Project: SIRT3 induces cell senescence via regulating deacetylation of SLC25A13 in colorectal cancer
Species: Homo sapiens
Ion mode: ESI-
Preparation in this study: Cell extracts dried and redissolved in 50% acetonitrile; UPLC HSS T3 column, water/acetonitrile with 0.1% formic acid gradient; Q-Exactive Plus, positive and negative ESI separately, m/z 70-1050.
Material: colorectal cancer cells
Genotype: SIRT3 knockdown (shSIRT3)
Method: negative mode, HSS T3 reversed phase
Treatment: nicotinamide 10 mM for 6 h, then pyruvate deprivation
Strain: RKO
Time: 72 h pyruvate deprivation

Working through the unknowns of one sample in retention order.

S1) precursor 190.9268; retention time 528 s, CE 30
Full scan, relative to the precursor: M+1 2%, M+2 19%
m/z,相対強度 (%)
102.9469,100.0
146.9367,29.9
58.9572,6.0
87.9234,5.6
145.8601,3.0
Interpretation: Reads as inorganic or metal-containing ion.

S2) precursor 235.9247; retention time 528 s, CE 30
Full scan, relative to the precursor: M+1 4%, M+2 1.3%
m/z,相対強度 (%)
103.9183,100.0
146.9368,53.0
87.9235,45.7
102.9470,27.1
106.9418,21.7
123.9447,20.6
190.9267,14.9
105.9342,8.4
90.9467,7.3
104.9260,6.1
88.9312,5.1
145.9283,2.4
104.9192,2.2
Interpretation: Reads as inorganic or metal-containing ion.

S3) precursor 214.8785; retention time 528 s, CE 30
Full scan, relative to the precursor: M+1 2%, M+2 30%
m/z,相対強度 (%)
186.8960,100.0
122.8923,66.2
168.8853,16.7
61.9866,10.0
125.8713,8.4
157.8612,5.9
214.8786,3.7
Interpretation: Reads as inorganic or metal-containing ion.

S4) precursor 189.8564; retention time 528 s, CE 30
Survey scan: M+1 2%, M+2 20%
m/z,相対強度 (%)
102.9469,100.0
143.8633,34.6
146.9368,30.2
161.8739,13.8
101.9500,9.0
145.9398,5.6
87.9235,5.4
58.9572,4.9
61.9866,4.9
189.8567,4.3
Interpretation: Reads as inorganic or metal-containing ion.

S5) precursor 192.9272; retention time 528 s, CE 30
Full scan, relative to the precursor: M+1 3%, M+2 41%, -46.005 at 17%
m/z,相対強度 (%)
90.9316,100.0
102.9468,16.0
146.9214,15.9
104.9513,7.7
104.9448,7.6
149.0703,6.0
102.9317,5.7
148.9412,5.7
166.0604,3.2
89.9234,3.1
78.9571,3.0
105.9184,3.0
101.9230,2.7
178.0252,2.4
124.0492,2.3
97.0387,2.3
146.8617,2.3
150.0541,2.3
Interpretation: Reads as inorganic or metal-containing ion.

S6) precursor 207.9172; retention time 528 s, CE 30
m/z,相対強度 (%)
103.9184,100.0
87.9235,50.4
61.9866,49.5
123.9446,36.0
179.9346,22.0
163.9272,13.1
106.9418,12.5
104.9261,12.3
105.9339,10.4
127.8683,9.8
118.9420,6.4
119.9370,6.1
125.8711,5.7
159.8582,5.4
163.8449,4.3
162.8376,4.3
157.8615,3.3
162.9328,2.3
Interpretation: Reads as inorganic or metal-containing ion. The spectrum may be mixed.

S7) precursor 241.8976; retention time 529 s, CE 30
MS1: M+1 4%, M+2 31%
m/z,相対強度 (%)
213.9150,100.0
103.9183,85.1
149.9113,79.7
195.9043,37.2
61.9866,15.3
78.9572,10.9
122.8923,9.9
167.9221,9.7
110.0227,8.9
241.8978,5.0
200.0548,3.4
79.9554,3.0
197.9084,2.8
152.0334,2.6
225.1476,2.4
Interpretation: Reads as inorganic or metal-containing ion.

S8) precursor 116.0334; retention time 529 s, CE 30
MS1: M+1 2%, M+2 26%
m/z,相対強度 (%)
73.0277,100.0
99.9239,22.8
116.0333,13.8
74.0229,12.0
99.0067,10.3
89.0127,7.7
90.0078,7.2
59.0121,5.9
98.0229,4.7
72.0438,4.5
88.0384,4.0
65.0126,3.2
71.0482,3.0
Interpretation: Mass differences fit NH3 to 99.0067, C2H2O to 74.0229, HNCO to 73.0277. No confident formula. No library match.

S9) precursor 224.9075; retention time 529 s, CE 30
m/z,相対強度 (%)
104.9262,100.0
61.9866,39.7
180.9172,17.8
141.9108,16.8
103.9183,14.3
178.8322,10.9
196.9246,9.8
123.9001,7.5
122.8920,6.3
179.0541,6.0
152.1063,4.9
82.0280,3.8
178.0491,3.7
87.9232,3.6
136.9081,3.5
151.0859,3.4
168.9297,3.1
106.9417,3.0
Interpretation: Reads as inorganic or metal-containing ion. The spectrum may be mixed.

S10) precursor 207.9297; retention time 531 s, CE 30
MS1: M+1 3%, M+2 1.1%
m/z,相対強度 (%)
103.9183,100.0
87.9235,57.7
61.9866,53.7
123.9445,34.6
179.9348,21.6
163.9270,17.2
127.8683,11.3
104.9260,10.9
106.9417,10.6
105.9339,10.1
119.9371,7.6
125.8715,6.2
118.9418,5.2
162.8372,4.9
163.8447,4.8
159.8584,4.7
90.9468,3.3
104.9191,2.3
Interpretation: Reads as inorganic or metal-containing ion.

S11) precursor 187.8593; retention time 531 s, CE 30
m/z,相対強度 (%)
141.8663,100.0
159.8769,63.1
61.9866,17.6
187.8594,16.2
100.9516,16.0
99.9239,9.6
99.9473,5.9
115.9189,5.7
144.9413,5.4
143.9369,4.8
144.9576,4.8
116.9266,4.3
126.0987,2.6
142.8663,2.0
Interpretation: Reads as inorganic or metal-containing ion. The spectrum may be mixed.

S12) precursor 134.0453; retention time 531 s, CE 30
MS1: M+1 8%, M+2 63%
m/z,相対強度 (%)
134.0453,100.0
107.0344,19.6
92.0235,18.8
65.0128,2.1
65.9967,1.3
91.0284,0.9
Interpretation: Best ion formula, uncertain: C4H8NO4-. Possibly formed in the source.

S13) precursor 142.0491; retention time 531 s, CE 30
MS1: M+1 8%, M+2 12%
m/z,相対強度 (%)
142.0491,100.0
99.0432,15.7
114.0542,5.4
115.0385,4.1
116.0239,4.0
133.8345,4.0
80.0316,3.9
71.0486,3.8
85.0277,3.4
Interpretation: Mass differences fit HCN to 115.0385, CO to 114.0542, HNCO to 99.0432. No confident formula. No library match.

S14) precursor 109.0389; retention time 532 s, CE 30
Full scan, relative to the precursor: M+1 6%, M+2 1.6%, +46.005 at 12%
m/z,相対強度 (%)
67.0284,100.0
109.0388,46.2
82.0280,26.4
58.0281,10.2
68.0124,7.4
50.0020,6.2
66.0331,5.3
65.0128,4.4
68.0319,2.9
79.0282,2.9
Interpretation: Mass differences fit HCN to 82.0280, C2H2O to 67.0284. No confident formula. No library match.

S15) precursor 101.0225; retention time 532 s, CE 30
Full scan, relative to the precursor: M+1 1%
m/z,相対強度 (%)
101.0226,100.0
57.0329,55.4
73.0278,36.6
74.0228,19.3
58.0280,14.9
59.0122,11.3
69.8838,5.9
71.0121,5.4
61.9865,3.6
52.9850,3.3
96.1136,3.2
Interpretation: Mass differences fit CO to 73.0278, C2H2O to 59.0122, CO2 to 57.0329. No confident formula. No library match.

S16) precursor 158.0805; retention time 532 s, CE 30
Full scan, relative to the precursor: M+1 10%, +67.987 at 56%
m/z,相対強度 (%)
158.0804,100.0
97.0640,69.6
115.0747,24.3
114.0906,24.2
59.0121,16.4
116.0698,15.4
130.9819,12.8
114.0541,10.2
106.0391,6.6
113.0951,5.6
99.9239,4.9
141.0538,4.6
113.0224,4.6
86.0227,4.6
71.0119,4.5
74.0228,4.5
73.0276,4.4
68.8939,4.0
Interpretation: Mass differences fit C2H2O to 116.0698, HNCO to 115.0747, CO2 to 114.0906. No confident formula. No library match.

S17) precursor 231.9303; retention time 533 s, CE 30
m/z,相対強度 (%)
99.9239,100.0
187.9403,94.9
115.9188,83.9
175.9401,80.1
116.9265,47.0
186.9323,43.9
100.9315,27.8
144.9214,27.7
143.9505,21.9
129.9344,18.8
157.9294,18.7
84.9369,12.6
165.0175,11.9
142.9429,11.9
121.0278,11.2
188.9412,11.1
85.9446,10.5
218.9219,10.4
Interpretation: Reads as inorganic or metal-containing ion.

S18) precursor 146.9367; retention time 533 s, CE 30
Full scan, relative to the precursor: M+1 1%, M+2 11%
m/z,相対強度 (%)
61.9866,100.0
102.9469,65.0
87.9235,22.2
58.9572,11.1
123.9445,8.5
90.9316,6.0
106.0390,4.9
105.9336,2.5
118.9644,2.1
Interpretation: Reads as inorganic or metal-containing ion.

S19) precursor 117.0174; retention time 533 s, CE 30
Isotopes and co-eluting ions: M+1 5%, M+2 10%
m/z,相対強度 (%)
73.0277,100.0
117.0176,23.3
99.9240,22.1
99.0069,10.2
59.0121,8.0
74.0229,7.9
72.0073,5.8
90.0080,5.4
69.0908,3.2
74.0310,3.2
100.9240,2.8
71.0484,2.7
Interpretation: Reads as inorganic or metal-containing ion. A better scan would help confirm this.

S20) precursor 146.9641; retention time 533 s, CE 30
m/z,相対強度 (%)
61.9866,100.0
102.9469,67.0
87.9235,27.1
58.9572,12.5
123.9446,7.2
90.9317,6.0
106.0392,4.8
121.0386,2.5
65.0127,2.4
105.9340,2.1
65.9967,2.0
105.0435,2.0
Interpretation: Reads as inorganic or metal-containing ion. The spectrum may be mixed.

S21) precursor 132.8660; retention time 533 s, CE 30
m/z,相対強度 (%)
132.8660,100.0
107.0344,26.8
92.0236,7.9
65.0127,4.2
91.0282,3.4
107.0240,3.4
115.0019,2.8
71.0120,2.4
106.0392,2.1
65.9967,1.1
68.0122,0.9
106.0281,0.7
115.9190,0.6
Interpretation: No confident formula. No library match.

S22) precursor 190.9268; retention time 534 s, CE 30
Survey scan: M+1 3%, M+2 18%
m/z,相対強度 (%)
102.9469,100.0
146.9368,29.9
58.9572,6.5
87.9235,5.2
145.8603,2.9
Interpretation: Reads as inorganic or metal-containing ion.

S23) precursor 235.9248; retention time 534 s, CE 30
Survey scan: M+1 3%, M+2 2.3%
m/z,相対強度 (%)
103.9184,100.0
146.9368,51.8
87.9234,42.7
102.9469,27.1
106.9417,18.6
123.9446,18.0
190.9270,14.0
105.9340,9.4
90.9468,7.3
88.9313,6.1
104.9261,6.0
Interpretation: Reads as inorganic or metal-containing ion.

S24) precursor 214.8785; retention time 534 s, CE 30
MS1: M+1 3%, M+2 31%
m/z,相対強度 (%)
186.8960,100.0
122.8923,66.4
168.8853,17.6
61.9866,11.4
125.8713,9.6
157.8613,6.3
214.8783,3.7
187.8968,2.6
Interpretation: Reads as inorganic or metal-containing ion.

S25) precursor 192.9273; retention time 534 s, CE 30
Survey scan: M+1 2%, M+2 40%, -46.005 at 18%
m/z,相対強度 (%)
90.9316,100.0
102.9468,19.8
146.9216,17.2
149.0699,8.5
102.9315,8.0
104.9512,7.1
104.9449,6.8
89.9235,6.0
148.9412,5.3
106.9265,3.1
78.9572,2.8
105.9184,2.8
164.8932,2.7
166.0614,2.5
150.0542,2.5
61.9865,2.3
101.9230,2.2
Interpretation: Reads as inorganic or metal-containing ion.
